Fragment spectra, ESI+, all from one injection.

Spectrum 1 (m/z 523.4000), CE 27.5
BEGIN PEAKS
55.0552 | 16 <C4H7+>
57.0708 | 39 <C4H9+>
67.0551 | 27 <C5H7+>
69.0708 | 10 <C5H9+>
71.0864 | 26 <C5H11+>
79.0550 | 16 <C6H7+>
81.0342 | 42 <C5H5O+>
81.0706 | 33 <C6H9+>
83.0500 | 6 <C5H7O+>
83.0862 | 28 <C6H11+>
85.0291 | 21 <C4H5O2+>
85.1019 | 13 <C6H13+>
91.0549 | 20 <C7H7+>
93.0705 | 12 <C7H9+>
95.0498 | 16 <C6H7O+>
95.0862 | 30 <C7H11+>
97.1018 | 7 <C7H13+>
105.0704 | 15 <C8H9+>
109.1017 | 13 <C8H13+>
111.0811 | 6 <C7H11O+>
119.0861 | 12 <C9H11+>
121.1016 | 7 <C9H13+>
123.1172 | 6 <C9H15+>
129.0702 | 7 <C10H9+>
131.0858 | 6 <C10H11+>
147.1168 | 8 <C11H15+>
154.9419 | 8
157.1017 | 9 <C12H13+>
172.9527 | 6
175.1120 | 11 <C12H15O+>
193.1226 | 46 <C12H17O2+>
211.1331 | 50 <C12H19O3+>
239.2370 | 8 <C16H31O+>
267.1596 | 7 <C15H23O4+>
313.2745 | 8 <C19H37O3+>
523.4001 | 100 <C31H55O6+ precursor>
END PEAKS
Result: Tentative composition C31H55O6+.

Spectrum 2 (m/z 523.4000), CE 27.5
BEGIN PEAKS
55.0552 | 24 <C4H7+>
57.0345 | 11 <C3H5O+>
57.0708 | 49 <C4H9+>
67.0551 | 42 <C5H7+>
69.0707 | 17 <C5H9+>
71.0864 | 36 <C5H11+>
79.0549 | 22 <C6H7+>
81.0342 | 52 <C5H5O+>
81.0706 | 48 <C6H9+>
83.0498 | 10 <C5H7O+>
83.0863 | 30 <C6H11+>
85.0291 | 25 <C4H5O2+>
85.1018 | 19 <C6H13+>
91.0548 | 28 <C7H7+>
93.0703 | 13 <C7H9+>
95.0499 | 20 <C6H7O+>
95.0862 | 42 <C7H11+>
97.1018 | 9 <C7H13+>
105.0703 | 20 <C8H9+>
109.1018 | 15 <C8H13+>
111.0809 | 11 <C7H11O+>
119.0861 | 13 <C9H11+>
121.1015 | 10 <C9H13+>
129.0702 | 10 <C10H9+>
131.0859 | 10 <C10H11+>
136.9314 | 13
147.1167 | 12 <C11H15+>
154.9420 | 20
157.1009 | 10 <C12H13+>
172.9527 | 26
175.1117 | 12 <C12H15O+>
193.1226 | 48 <C12H17O2+>
211.1333 | 54 <C12H19O3+>
228.9790 | 10
313.2737 | 15 <C19H37O3+>
523.4009 | 100 <C31H55O6+ precursor>
END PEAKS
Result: Tentative composition C31H55O6+.

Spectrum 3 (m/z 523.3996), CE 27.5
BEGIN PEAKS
55.0551 | 19 <C4H7+>
57.0344 | 16 <C3H5O+>
57.0708 | 50 <C4H9+>
67.0552 | 38 <C5H7+>
69.0707 | 17 <C5H9+>
71.0863 | 34 <C5H11+>
75.9193 | 6
79.0551 | 13 <C6H7+>
81.0343 | 100 <C5H5O+>
81.0705 | 31 <C6H9+>
83.0864 | 32 <C6H11+>
85.0294 | 5 <C4H5O2+>
85.1018 | 14 <C6H13+>
91.0548 | 26 <C7H7+>
93.0706 | 12 <C7H9+>
95.0499 | 31 <C6H7O+>
95.0862 | 30 <C7H11+>
97.1020 | 8 <C7H13+>
105.0705 | 17 <C8H9+>
107.0498 | 7 <C7H7O+>
109.1015 | 16 <C8H13+>
111.0810 | 7 <C7H11O+>
119.0859 | 11 <C9H11+>
121.1013 | 12 <C9H13+>
123.1169 | 6 <C9H15+>
131.0859 | 8 <C10H11+>
135.8722 | 5
157.1015 | 10 <C12H13+>
175.1122 | 15 <C12H15O+>
193.1225 | 57 <C12H17O2+>
206.7597 | 5
211.1333 | 19 <C12H19O3+>
267.1595 | 84 <C15H23O4+>
313.2741 | 94 <C19H37O3+>
505.3903 | 58 <C31H53O5+>
523.3999 | 34 <C31H55O6+ precursor>
END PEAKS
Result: Likely formula C31H54O6 ([M+H]+, ion C31H55O6+).

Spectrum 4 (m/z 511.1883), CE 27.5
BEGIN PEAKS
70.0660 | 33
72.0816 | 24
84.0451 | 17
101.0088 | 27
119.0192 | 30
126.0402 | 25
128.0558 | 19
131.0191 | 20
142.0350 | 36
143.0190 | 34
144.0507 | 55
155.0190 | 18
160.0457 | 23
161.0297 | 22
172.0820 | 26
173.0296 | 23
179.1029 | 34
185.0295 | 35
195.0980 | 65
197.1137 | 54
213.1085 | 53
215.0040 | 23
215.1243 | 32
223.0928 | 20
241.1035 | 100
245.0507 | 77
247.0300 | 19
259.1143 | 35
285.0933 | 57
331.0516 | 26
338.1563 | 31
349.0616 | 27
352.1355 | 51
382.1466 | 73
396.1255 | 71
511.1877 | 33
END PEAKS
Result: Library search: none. No formula scored well. Mass differences fit C5H7NO3 to 382.1466.

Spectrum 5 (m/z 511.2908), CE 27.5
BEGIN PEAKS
55.0551 | 48 <C4H7+>
67.0551 | 100 <C5H7+>
69.0707 | 35 <C5H9+>
79.0550 | 94 <C6H7+>
81.0342 | 92 <C5H5O+>
81.0707 | 91 <C6H9+>
83.0499 | 45 <C5H7O+>
83.0863 | 40 <C6H11+>
85.0291 | 26 <C4H5O2+>
91.0549 | 85 <C7H7+>
93.0705 | 71 <C7H9+>
95.0497 | 58 <C6H7O+>
95.0862 | 41 <C7H11+>
97.0654 | 43 <C6H9O+>
97.1017 | 26 <C7H13+>
105.0705 | 44 <C8H9+>
107.0496 | 32 <C7H7O+>
107.0860 | 41 <C8H11+>
111.0445 | 36 <C6H7O2+>
119.0860 | 41 <C9H11+>
121.1015 | 50 <C9H13+>
131.0859 | 35 <C10H11+>
133.1013 | 28 <C10H13+>
135.1171 | 23 <C10H15+>
147.1172 | 32 <C11H15+>
149.0961 | 25 <C10H13O+>
163.1121 | 33 <C11H15O+>
193.1225 | 69 <C12H17O2+>
209.1167 | 33 <C12H17O3+>
211.1330 | 80 <C12H19O3+>
283.1548 | 26 <C15H23O5+>
383.2227 | 24 <C24H31O4+>
401.2325 | 35 <C24H33O5+>
419.2435 | 26 <C24H35O6+>
493.2784 | 49
511.2896 | 73 <C27H43O9+ precursor>
END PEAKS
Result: Likely formula C27H42O9 ([M+H]+, ion C27H43O9+).

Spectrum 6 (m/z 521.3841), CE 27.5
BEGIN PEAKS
55.0552 | 27 <C4H7+>
57.0344 | 15 <C3H5O+>
57.0708 | 15 <C4H9+>
67.0551 | 19 <C5H7+>
69.0708 | 31 <C5H9+>
71.0864 | 9 <C5H11+>
79.0550 | 17 <C6H7+>
81.0342 | 88 <C5H5O+>
81.0706 | 21 <C6H9+>
83.0499 | 6 <C5H7O+>
83.0863 | 38 <C6H11+>
91.0549 | 17 <C7H7+>
93.0704 | 13 <C7H9+>
95.0498 | 21 <C6H7O+>
95.0861 | 13 <C7H11+>
97.1018 | 19 <C7H13+>
105.0704 | 14 <C8H9+>
107.0493 | 6 <C7H7O+>
107.0859 | 8 <C8H11+>
111.0809 | 7 <C7H11O+>
119.0859 | 12 <C9H11+>
121.1016 | 9 <C9H13+>
129.0706 | 8 <C10H9+>
131.0858 | 8 <C10H11+>
135.1168 | 5 <C10H15+>
145.1015 | 5 <C11H13+>
147.1170 | 7 <C11H15+>
149.0964 | 6 <C10H13O+>
157.1012 | 8 <C12H13+>
175.1122 | 9 <C12H15O+>
193.1227 | 49 <C12H17O2+>
227.1284 | 7 <C12H19O4+>
267.1593 | 100 <C15H23O4+>
311.2583 | 57 <C19H35O3+>
429.3368 | 6 <C28H45O3+>
503.3737 | 28 <C31H51O5+>
END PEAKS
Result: Likely formula C31H52O6 ([M+H]+, ion C31H53O6+).

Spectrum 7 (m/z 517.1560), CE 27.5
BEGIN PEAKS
69.0342 | 2
85.0292 | 6 <C4H5O2+>
89.0394 | 5 <C7H5+>
97.0290 | 3
117.0340 | 8 <C8H5O+>
135.0443 | 14 <C8H7O2+>
145.0285 | 10 <C9H5O2+>
145.0498 | 2
163.0393 | 100 <C9H7O3+>
END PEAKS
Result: Tentatively O=C(C=Cc1ccc(OC2OC(CO)C(O)C(O)C2O)c(O)c1)OC1CC(O)(C(=O)O)CC(O)C1O or a related isomer (C22H28O14, [M+H]+).
Ranked candidates for C22H28O14 [M+H]+: O=C(C=Cc1ccc(OC2OC(CO)C(O)C(O)C2O)c(O)c1)OC1CC(O)(C(=O)O)CC(O)C1O 0.13; 4-O-(4-O-glucopyranosylcaffeoyl)quinic acid, O=C(C=Cc1ccc(OC2OC(CO)C(O)C(O)C2O)c(O)c1)OC1C(O)CC(O)(C(=O)O)CC1O 0.06; something else 0.81

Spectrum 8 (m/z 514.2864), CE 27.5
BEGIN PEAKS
55.0551 | 5 <C4H7+>
57.0344 | 6 <C3H5O+>
67.0551 | 9 <C5H7+>
79.0548 | 11 <C6H7+>
81.0343 | 100 <C5H5O+>
81.0706 | 5 <C6H9+>
83.0862 | 24 <C6H11+>
91.0548 | 12 <C7H7+>
93.0708 | 5 <C7H9+>
95.0499 | 29 <C6H7O+>
95.0861 | 12 <C7H11+>
105.0703 | 7 <C8H9+>
107.0497 | 5 <C7H7O+>
107.0858 | 6 <C8H11+>
111.0810 | 17 <C7H11O+>
119.0858 | 10 <C9H11+>
129.0703 | 5 <C10H9+>
131.0858 | 13 <C10H11+>
133.0646 | 5 <C9H9O+>
133.1009 | 8 <C10H13+>
147.1170 | 6 <C11H15+>
149.0962 | 6 <C10H13O+>
157.1012 | 12 <C12H13+>
164.1072 | 8 <C10H14NO+>
175.1122 | 15 <C12H15O+>
192.1031 | 6 <C11H14NO2+>
193.1225 | 91 <C12H17O2+>
253.0971 | 5
267.1141 | 8
267.1594 | 55 <C15H23O4+>
285.1700 | 86
309.1692 | 12
313.1180 | 35
323.1244 | 10
341.1115 | 14
373.1392 | 60
END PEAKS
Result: Likely formula C22H40O12 ([M+NH4]+, ion C22H44NO12+).

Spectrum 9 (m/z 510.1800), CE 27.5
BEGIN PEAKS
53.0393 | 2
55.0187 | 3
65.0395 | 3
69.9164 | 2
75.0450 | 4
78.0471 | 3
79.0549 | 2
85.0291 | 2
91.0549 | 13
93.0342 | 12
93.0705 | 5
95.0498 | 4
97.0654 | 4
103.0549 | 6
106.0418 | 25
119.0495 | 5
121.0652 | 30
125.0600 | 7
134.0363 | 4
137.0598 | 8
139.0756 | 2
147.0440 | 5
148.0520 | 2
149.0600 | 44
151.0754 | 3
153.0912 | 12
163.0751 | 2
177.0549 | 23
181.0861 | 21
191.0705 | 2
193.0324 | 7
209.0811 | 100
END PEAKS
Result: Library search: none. Ranked ion formulas (unconfirmed): C18H33NNaO14+ (score 0.60, explains 97%); C24H32NO9S+ (score 0.39, explains 97%). The first would be C18H33NO14 as [M+Na]+. If C18H33NNaO14+: fragment formulas: 209.0811 C11H13O4+, 193.0324 C4H10NaO7+, 181.0861 C10H13O3+, 177.0549 C10H9O3+, 153.0912 C9H13O2+, 149.0600 C9H9O2+, 147.0440 C9H7O2+, 137.0598 C8H9O2+, 125.0600 C7H9O2+, 121.0652 C8H9O+, 119.0495 C8H7O+, 103.0549 C8H7+, 93.0705 C7H9+, 93.0342 C6H5O+, 91.0549 C7H7+, 75.0450 C3H7O2+.

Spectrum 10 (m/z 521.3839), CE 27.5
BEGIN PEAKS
55.0551 | 45 <C4H7+>
57.0344 | 19 <C3H5O+>
57.0708 | 36 <C4H9+>
67.0551 | 36 <C5H7+>
69.0707 | 41 <C5H9+>
71.0864 | 22 <C5H11+>
79.0549 | 32 <C6H7+>
81.0342 | 78 <C5H5O+>
81.0706 | 35 <C6H9+>
83.0499 | 11 <C5H7O+>
83.0862 | 47 <C6H11+>
85.1020 | 11 <C6H13+>
91.0548 | 27 <C7H7+>
93.0706 | 36 <C7H9+>
95.0497 | 23 <C6H7O+>
95.0862 | 42 <C7H11+>
97.1018 | 25 <C7H13+>
105.0705 | 18 <C8H9+>
107.0496 | 12 <C7H7O+>
107.0861 | 20 <C8H11+>
109.1016 | 9 <C8H13+>
117.0698 | 9 <C9H9+>
119.0859 | 19 <C9H11+>
121.1015 | 16 <C9H13+>
131.0858 | 10 <C10H11+>
135.1169 | 36 <C10H15+>
145.1012 | 21 <C11H13+>
157.1013 | 9 <C12H13+>
163.1120 | 40 <C11H15O+>
181.1228 | 9 <C11H17O2+>
193.1225 | 53 <C12H17O2+>
227.1280 | 91 <C12H19O4+>
267.1592 | 100 <C15H23O4+>
311.2581 | 56 <C19H35O3+>
503.3741 | 26 <C31H51O5+>
521.3848 | 62 <C31H53O6+ precursor>
END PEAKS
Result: Likely formula C31H52O6 ([M+H]+, ion C31H53O6+).

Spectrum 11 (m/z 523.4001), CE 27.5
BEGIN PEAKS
55.0551 | 25 <C4H7+>
57.0344 | 19 <C3H5O+>
57.0708 | 56 <C4H9+>
67.0551 | 35 <C5H7+>
69.0707 | 17 <C5H9+>
71.0499 | 9 <C4H7O+>
71.0864 | 30 <C5H11+>
79.0551 | 21 <C6H7+>
81.0342 | 100 <C5H5O+>
81.0707 | 35 <C6H9+>
83.0498 | 7 <C5H7O+>
83.0863 | 37 <C6H11+>
85.0291 | 9 <C4H5O2+>
85.1019 | 19 <C6H13+>
91.0548 | 25 <C7H7+>
93.0706 | 14 <C7H9+>
95.0498 | 30 <C6H7O+>
95.0860 | 31 <C7H11+>
97.1020 | 12 <C7H13+>
105.0702 | 13 <C8H9+>
109.1018 | 21 <C8H13+>
111.0809 | 7 <C7H11O+>
119.0859 | 21 <C9H11+>
121.1015 | 7 <C9H13+>
129.0700 | 9 <C10H9+>
131.0856 | 9 <C10H11+>
147.1168 | 9 <C11H15+>
157.1014 | 14 <C12H13+>
175.1127 | 13 <C12H15O+>
193.1226 | 61 <C12H17O2+>
211.1329 | 19 <C12H19O3+>
239.2378 | 11 <C16H31O+>
267.1595 | 92 <C15H23O4+>
313.2739 | 100 <C19H37O3+>
505.3897 | 52 <C31H53O5+>
523.3992 | 48 <C31H55O6+ precursor>
END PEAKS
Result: Likely formula C31H54O6 ([M+H]+, ion C31H55O6+).

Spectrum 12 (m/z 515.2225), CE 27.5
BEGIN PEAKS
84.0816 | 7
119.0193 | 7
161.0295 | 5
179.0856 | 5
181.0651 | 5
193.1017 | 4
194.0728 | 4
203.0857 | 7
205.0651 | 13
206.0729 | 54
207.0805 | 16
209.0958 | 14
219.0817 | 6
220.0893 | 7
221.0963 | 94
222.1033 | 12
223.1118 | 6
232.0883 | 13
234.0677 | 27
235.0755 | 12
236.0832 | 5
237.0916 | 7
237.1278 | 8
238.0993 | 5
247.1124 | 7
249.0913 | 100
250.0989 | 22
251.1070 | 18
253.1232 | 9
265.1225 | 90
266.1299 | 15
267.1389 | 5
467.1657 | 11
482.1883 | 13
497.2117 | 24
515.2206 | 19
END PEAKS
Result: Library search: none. Ranked ion formulas (unconfirmed): C27H35N2O6S+ (score 0.12, explains 100%). Mass differences fit H2O to 497.2117.

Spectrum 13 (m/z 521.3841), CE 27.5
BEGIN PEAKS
53.0395 | 5 <C4H5+>
55.0188 | 5 <C3H3O+>
55.0551 | 24 <C4H7+>
57.0708 | 47 <C4H9+>
67.0551 | 33 <C5H7+>
69.0708 | 18 <C5H9+>
71.0864 | 33 <C5H11+>
79.0550 | 32 <C6H7+>
81.0343 | 8 <C5H5O+>
81.0706 | 44 <C6H9+>
83.0498 | 11 <C5H7O+>
83.0862 | 24 <C6H11+>
85.1018 | 16 <C6H13+>
91.0548 | 16 <C7H7+>
93.0705 | 40 <C7H9+>
95.0497 | 9 <C6H7O+>
95.0861 | 60 <C7H11+>
97.0654 | 5 <C6H9O+>
97.1018 | 9 <C7H13+>
99.0446 | 5 <C5H7O2+>
105.0703 | 13 <C8H9+>
107.0496 | 11 <C7H7O+>
107.0860 | 26 <C8H11+>
109.1017 | 18 <C8H13+>
117.0702 | 12 <C9H9+>
119.0859 | 13 <C9H11+>
121.0651 | 6 <C8H9O+>
121.1015 | 13 <C9H13+>
135.1170 | 43 <C10H15+>
145.1013 | 26 <C11H13+>
163.1120 | 63 <C11H15O+>
181.1224 | 13 <C11H17O2+>
209.1173 | 9 <C12H17O3+>
227.1279 | 90 <C12H19O4+>
239.2368 | 8 <C16H31O+>
521.3843 | 100 <C31H53O6+ precursor>
END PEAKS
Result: Tentative composition C31H53O6+.

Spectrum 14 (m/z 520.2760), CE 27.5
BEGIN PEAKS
55.0552 | 41 <C4H7+>
67.0550 | 20 <C5H7+>
69.0343 | 17 <C4H5O+>
69.0707 | 25 <C5H9+>
70.0661 | 12
79.0551 | 23 <C6H7+>
81.0341 | 13 <C5H5O+>
81.0707 | 39 <C6H9+>
85.0291 | 28 <C4H5O2+>
91.0550 | 25 <C7H7+>
93.0706 | 71 <C7H9+>
95.0496 | 14 <C6H7O+>
95.0863 | 31 <C7H11+>
97.0291 | 15 <C5H5O2+>
97.0654 | 53 <C6H9O+>
105.0705 | 42 <C8H9+>
107.0860 | 53 <C8H11+>
109.1017 | 25 <C8H13+>
117.0702 | 15 <C9H9+>
119.0860 | 35 <C9H11+>
121.1016 | 100 <C9H13+>
127.0391 | 21 <C6H7O3+>
131.0857 | 26 <C10H11+>
133.1016 | 31 <C10H13+>
135.1170 | 31 <C10H15+>
145.1013 | 48 <C11H13+>
149.1328 | 15 <C11H17+>
159.1169 | 35 <C12H15+>
161.1323 | 12 <C12H17+>
163.0392 | 65 <C9H7O3+>
163.1120 | 21 <C11H15O+>
173.1329 | 16 <C13H17+>
201.1635 | 42 <C15H21+>
215.0703 | 14 <C13H11O3+>
219.1750 | 39 <C15H23O+>
259.0974 | 27 <C15H15O4+>
END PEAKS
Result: Likely formula C24H38O11 ([M+NH4]+, ion C24H42NO11+).

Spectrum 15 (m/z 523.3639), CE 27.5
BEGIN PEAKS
55.0551 | 81 <C4H7+>
57.0345 | 19 <C3H5O+>
57.0709 | 16 <C4H9+>
67.0551 | 88 <C5H7+>
69.0709 | 23 <C5H9+>
79.0549 | 56 <C6H7+>
81.0342 | 18 <C5H5O+>
81.0706 | 93 <C6H9+>
83.0862 | 46 <C6H11+>
91.0549 | 38 <C7H7+>
93.0705 | 56 <C7H9+>
95.0862 | 63 <C7H11+>
97.1018 | 100 <C7H13+>
105.0703 | 20 <C8H9+>
107.0860 | 63 <C8H11+>
109.1017 | 35 <C8H13+>
117.0700 | 12 <C9H9+>
119.0858 | 18 <C9H11+>
121.1016 | 21 <C9H13+>
123.1170 | 12 <C9H15+>
125.0964 | 77 <C8H13O+>
131.0859 | 21 <C10H11+>
135.1170 | 21 <C10H15+>
149.1328 | 12 <C11H17+>
154.9418 | 21
172.9527 | 20
189.1123 | 74 <C9H17O4+>
193.1227 | 14 <C12H17O2+>
227.1279 | 74 <C12H19O4+>
243.2107 | 14 <C18H27+>
245.1387 | 98 <C12H21O5+>
261.2220 | 63 <C18H29O+>
267.1592 | 21 <C15H23O4+>
313.2724 | 19
335.2580 | 55 <C21H35O3+>
505.3454 | 26
END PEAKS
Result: Tentative composition C30H51O7+.

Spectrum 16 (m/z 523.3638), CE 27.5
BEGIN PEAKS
55.0552 | 74 <C4H7+>
57.0344 | 17 <C3H5O+>
57.0708 | 12 <C4H9+>
67.0551 | 89 <C5H7+>
69.0708 | 26 <C5H9+>
71.0864 | 11 <C5H11+>
79.0551 | 52 <C6H7+>
81.0707 | 92 <C6H9+>
83.0863 | 52 <C6H11+>
91.0548 | 35 <C7H7+>
93.0706 | 59 <C7H9+>
95.0862 | 69 <C7H11+>
97.1018 | 93 <C7H13+>
98.9849 | 12
105.0703 | 22 <C8H9+>
107.0859 | 52 <C8H11+>
109.1015 | 31 <C8H13+>
117.0705 | 11 <C9H9+>
119.0856 | 12 <C9H11+>
121.1015 | 26 <C9H13+>
123.1172 | 11 <C9H15+>
125.0964 | 74 <C8H13O+>
131.0859 | 17 <C10H11+>
135.1171 | 14 <C10H15+>
145.1013 | 12 <C11H13+>
149.1330 | 11 <C11H17+>
155.0109 | 13
189.1124 | 62 <C9H17O4+>
227.1280 | 77 <C12H19O4+>
243.2115 | 15 <C18H27+>
245.1387 | 100 <C12H21O5+>
261.2217 | 66 <C18H29O+>
317.2473 | 10
335.2582 | 59 <C21H35O3+>
487.3423 | 10 <C30H47O5+>
505.3519 | 21
END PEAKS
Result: Tentative composition C30H51O7+.

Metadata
Study organism: Juncus setchuensis
Instrument: Q Exactive
Project: Reference metabolome of Juncus setchuensis, several tissues, redundant spectra removed
